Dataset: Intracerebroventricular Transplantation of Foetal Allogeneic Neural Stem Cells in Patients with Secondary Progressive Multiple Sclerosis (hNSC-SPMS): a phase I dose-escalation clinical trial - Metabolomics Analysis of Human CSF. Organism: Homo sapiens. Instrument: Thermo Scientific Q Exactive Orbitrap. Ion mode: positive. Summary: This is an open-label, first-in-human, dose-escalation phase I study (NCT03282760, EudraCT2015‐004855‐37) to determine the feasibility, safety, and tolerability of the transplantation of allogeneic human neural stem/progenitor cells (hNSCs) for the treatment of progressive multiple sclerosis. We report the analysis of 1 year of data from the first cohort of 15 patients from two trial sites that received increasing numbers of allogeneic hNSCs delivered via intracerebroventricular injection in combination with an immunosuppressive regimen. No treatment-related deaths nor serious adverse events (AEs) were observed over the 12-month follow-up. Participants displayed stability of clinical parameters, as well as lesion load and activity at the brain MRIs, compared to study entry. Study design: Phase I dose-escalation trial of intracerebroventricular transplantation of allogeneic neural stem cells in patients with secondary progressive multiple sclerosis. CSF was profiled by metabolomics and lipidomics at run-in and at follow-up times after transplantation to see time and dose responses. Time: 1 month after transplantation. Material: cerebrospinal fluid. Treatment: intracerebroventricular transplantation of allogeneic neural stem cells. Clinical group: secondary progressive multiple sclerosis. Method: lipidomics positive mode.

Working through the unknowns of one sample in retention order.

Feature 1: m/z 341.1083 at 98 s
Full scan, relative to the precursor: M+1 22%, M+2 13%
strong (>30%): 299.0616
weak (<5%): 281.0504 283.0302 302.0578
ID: Likely siloxane background ion.

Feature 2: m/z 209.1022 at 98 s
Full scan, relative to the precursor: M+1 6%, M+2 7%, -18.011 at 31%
strong (>30%): 167.0554 [C5H11O6+ (loss of C3H6)]
medium (5-30%): 149.0448 [C5H9O5+ (loss of C3H8O)] 209.1022 [precursor]
weak (<5%): 169.0346
ID: Ion formula probably C8H17O6+.
Ranked candidates for C8H16O6 [M+H]+: propan-2-yl (2S,3R,4R)-2,3,4,5-tetrahydroxypentanoate, CC(C)OC(=O)C(O)C(O)C(O)CO 0.19; not listed 0.81

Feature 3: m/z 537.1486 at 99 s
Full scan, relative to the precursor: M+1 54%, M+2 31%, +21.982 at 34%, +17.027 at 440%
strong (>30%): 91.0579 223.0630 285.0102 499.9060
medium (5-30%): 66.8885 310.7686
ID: Likely siloxane background ion.
